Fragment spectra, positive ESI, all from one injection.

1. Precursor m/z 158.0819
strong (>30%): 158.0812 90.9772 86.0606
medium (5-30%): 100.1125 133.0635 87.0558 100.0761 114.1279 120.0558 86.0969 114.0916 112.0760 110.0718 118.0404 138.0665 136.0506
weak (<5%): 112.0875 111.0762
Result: Neutral losses: CO2 to 114.0916, CH2O2 to 112.0760. Small ions: 112.0875 C5H10N3+, 110.0718 C5H8N3+, 100.0761 C5H10NO+, 87.0558 C3H7N2O+, 86.0969 C5H12N+, 86.0606 C4H8NO+. Commonly read as 86.0969 (leucine or isoleucine immonium), though other structures fit. RT 0.5 min.

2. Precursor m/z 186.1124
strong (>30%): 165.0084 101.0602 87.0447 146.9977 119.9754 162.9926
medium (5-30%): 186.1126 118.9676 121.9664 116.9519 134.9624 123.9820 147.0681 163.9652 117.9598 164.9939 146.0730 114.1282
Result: The ion is C9H16NO3+. This ion alone may not settle the call. Some main peaks are unassigned, so the spectrum may be mixed. RT 0.6 min.

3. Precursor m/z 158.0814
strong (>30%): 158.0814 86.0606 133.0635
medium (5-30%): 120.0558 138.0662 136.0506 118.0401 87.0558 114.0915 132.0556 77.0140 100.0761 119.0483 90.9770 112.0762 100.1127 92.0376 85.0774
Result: Ion formula probably C7H12NO3+. RT 0.7 min.

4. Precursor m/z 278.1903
strong (>30%): 278.1900 [precursor] 233.1323
medium (5-30%): 91.0547 [C7H7+ loss of C13H17N] 105.0702 [C8H9+ loss of C12H15N] 117.0701 [C9H9+ loss of C11H15N] 191.0854 234.1356 155.0854 [C12H11+ loss of C8H13N] 84.0813 [C5H10N+ loss of C15H14] 218.1089 205.1010
weak (<5%): 179.0852 92.0580 129.0699 [C10H9+ loss of C10H15N] 178.0776 192.0891 118.0734 106.0735
Result: Ion formula probably C20H24N+. The call may need more than this one scan. Confidence 0.53. RT 0.7 min.

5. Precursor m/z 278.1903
strong (>30%): 278.1902 [precursor] 233.1324 91.0548 [C7H7+ loss of C13H17N]
medium (5-30%): 105.0703 [C8H9+ loss of C12H15N] 117.0702 [C9H9+ loss of C11H15N] 191.0856 [C15H11+ loss of C5H13N] 234.1358 155.0855 [C12H11+ loss of C8H13N] 84.0814 [C5H10N+ loss of C15H14] 218.1091 [C17H14+•] 205.1012 [C16H13+ loss of C4H11N]
weak (<5%): 179.0853 192.0894 178.0774 118.0736 129.0701 [C10H9+ loss of C10H15N] 106.0736 92.0581
Result: The ion is C20H24N+. Class: Dibenzocycloheptenes. Confidence 1.00. RT 0.8 min.

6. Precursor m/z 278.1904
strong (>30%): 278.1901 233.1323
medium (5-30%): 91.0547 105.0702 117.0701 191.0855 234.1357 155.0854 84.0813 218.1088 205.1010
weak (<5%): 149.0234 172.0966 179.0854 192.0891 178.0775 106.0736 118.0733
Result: Small ions: 117.0701 C9H9+, 105.0702 C8H9+, 91.0547 C7H7+, 84.0813 C5H10N+. Commonly read as 91.0547 (benzyl or tropylium), 84.0813 (lysine or pipecolate immonium), though other structures fit. RT 0.6 min.

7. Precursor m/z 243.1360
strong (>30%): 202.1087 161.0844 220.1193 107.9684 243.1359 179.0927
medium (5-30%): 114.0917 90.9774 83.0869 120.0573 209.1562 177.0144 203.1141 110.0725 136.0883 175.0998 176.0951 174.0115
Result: The ion is C12H15N6+. This ion alone may not settle the call. Some main peaks are unassigned, so the spectrum may be mixed. RT 0.6 min.

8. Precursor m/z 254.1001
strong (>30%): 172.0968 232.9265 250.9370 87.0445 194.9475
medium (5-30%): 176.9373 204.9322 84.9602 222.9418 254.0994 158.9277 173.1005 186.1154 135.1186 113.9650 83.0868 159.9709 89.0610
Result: Ion formula probably C10H17NNaO5+. A better scan would help confirm this. Some main peaks are unassigned, so the spectrum may be mixed. RT 0.9 min.

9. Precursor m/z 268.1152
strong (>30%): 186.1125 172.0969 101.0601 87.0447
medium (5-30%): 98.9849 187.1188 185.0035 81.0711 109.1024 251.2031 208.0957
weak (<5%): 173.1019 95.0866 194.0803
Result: Small ions: 109.1024 C8H13+, 101.0601 C5H9O2+, 87.0447 C4H7O2+. Ranked ion formulas (unconfirmed): C11H17F3NO3+ (69% of fragment height). RT 0.7 min.

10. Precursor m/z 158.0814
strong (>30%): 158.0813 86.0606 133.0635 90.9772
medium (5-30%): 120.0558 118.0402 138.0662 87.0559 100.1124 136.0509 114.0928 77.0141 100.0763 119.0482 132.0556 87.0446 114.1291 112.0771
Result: Ion formula probably C7H12NO3+. A better scan would help confirm this. RT 0.6 min.

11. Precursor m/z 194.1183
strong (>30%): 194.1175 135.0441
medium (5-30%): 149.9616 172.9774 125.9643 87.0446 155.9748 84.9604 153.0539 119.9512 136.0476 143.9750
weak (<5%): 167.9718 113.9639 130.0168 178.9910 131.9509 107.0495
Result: Ion formula probably C11H16NO2+. RT 0.8 min.

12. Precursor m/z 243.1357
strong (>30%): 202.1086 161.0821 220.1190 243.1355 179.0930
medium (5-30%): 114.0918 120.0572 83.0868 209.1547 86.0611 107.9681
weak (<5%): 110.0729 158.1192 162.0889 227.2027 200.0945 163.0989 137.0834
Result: The ion is C12H15N6+. This ion alone may not settle the call. RT 0.7 min.

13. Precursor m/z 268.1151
strong (>30%): 186.1124 [C9H16NO3+ loss of C2H3NaO2] 172.0967 [C8H14NO3+ loss of C3H5NaO2] 101.0601 [C5H9O2+ loss of C6H10NNaO3] 87.0446 [C4H7O2+ loss of C7H12NNaO3]
medium (5-30%): 268.1151 [precursor] 187.1159 90.9773 133.9825 208.0945 [C9H15NNaO3+ loss of C2H4O2] 173.1006 98.9847
weak (<5%): 194.0809 102.0647 185.0033 86.0614 158.9663 132.9887
Result: Likely formula C11H19NO5 ([M+Na]+, ion C11H19NNaO5+). This ion alone may not settle the call. Confidence 0.85. RT 0.8 min.

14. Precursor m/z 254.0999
strong (>30%): 172.0968 [C8H14NO3+ loss of C2H3NaO2] 87.0446 [C4H7O2+ loss of C6H10NNaO3]
medium (5-30%): 254.0997 [precursor] 173.1004 186.1126 [C9H16NO3+ loss of CHNaO2] 194.0785
weak (<5%): 101.0601
Result: Tentatively 2-[acetyl(2-acetyloxyethyl)amino]ethyl acetate, CC(=O)OCCN(CCOC(C)=O)C(C)=O (C10H17NO5, [M+Na]+). Class: Carboxylic acids and derivatives. Confidence 0.65. RT 0.7 min.
Possible structures for C10H17NO5 [M+Na]+ (probability): 2-[acetyl(2-acetyloxyethyl)amino]ethyl acetate, CC(=O)OCCN(CCOC(C)=O)C(C)=O, p=65% | not listed, p=35%

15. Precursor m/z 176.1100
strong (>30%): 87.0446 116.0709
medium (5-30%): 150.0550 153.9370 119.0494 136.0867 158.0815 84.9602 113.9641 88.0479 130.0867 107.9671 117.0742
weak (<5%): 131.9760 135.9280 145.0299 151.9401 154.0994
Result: Unassigned. RT 0.8 min.

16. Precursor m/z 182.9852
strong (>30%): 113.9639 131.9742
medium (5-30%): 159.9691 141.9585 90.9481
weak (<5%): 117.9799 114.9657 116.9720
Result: Reads as inorganic or metal-containing ion. Confidence 0.80. RT 0.9 min.

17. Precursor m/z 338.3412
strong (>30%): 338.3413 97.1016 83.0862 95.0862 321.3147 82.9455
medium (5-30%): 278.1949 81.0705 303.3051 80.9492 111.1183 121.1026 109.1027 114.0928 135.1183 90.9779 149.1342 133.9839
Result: Neutral losses: H2O + NH3 to 303.3051. Ranked ion formulas (unconfirmed): C22H44NO+ (38% of fragment height). If right, neutral C22H43NO, [M+H]+. Under C22H44NO+: peaks explained: 303.3051 C22H39+, 149.1342 C11H17+, 135.1183 C10H15+, 121.1026 C9H13+, 114.0928 C6H12NO+, 111.1183 C8H15+, 109.1027 C8H13+, 97.1016 C7H13+, 95.0862 C7H11+, 83.0862 C6H11+, 81.0705 C6H9+. RT 0.8 min.

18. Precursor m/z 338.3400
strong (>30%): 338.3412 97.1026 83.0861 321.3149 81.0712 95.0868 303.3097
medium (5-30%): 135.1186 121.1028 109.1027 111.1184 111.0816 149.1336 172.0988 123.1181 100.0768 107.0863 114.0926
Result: Neutral losses: NH3 to 321.3149. Small ions: 123.1181 C9H15+, 114.0926 C6H12NO+, 111.0816 C7H11O+, 107.0863 C8H11+, 100.0768 C5H10NO+, 83.0861 C6H11+. RT 0.7 min.

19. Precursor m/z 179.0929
strong (>30%): 137.0822 [C6H9N4+ loss of C2H2O]
medium (5-30%): 95.0609 [C5H7N2+ loss of C3H4N2O] 179.0929 [precursor] 136.0871 [C7H10N3+ loss of HNCO] 110.0716 [C5H8N3+ loss of C3H3NO] 138.0862 138.1022 96.0561 [C4H6N3+ loss of C4H5NO] 120.0559 [C6H6N3+ loss of C2H5NO] 112.0873 [C5H10N3+ loss of C3HNO]
weak (<5%): 152.1072 122.0715 [C6H8N3+ loss of C2H3NO] 139.0976 139.0742 150.0552 97.0765 162.1026 161.0822
Result: Likely formula C8H10N4O ([M+H]+, ion C8H11N4O+). Confidence 0.84. RT 0.7 min.

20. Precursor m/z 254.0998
strong (>30%): 172.0968 [C8H14NO3+ loss of C2H3NaO2] 87.0446 [C4H7O2+ loss of C6H10NNaO3]
medium (5-30%): 254.0995 [precursor] 173.1002 186.1126 [C9H16NO3+ loss of CHNaO2] 194.0789 [C8H13NNaO3+ loss of C2H4O2]
weak (<5%): 101.0602 [C5H9O2+ loss of C5H8NNaO3]
Result: Tentatively 2-[acetyl(2-acetyloxyethyl)amino]ethyl acetate, CC(=O)OCCN(CCOC(C)=O)C(C)=O (C10H17NO5, [M+Na]+). Class: Carboxylic acids and derivatives. Confidence 0.65. RT 0.6 min.
Possible structures for C10H17NO5 [M+Na]+ (probability): 2-[acetyl(2-acetyloxyethyl)amino]ethyl acetate, CC(=O)OCCN(CCOC(C)=O)C(C)=O, p=65% | not listed, p=35%

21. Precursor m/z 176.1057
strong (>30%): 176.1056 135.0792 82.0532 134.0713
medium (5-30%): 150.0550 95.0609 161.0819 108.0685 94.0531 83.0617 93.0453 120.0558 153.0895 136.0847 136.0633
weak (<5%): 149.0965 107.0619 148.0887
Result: Small ions: 134.0713 C7H8N3+, 120.0558 C6H6N3+. RT 0.5 min.

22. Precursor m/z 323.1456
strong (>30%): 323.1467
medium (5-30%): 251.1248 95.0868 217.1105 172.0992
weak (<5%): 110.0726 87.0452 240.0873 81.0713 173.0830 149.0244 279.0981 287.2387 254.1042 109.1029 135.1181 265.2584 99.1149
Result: Small ions: 173.0830 C9H9N4+, 135.1181 C10H15+, 87.0452 C4H7O2+. RT 0.6 min.

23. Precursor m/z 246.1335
strong (>30%): 87.0446 [C4H7O2+ loss of C7H13NO3] 172.0968 [C8H14NO3+ loss of C3H6O2] 101.0601 [C5H9O2+ loss of C6H11NO3] 186.1124 [C9H16NO3+ loss of C2H4O2] 161.0822 [C7H13O4+ loss of C4H7NO]
medium (5-30%): 179.0926 [C7H15O5+ loss of C4H5N] 137.0822 [C5H13O4+ loss of C6H7NO] 220.1189 [C9H18NO5+ loss of C2H2] 114.0915 [C6H12NO+ loss of C5H8O4] 173.1027 187.1187 130.0879 [C6H12NO2+ loss of C5H8O3]
weak (<5%): 207.0912 102.0645 88.0487
Result: Likely formula C11H19NO5 ([M+H]+, ion C11H20NO5+). Confidence 0.88. RT 0.7 min.
Possible structures for C11H19NO5 [M+H]+ (probability): CCC(=O)OCCN(CCOC(C)=O)C(C)=O (in silico), p=14% | CCC(=O)N(CCOC(C)=O)CCOC(C)=O (in silico), p=5% | not listed, p=81%

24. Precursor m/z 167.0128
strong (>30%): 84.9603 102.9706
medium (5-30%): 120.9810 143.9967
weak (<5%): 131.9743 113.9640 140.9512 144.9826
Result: Reads as inorganic or metal-containing ion. Confidence 0.80. RT 0.9 min.

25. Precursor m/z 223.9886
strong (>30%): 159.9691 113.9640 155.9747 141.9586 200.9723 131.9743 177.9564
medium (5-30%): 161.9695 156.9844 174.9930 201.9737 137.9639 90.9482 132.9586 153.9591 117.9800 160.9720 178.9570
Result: Reads as inorganic or metal-containing ion. Confidence 0.80. RT 0.9 min.

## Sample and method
MS platform: Q-Exactive
Method: Q-Exactive LC-MS/MS
Run type: blank
Dataset: 3D-Maize I
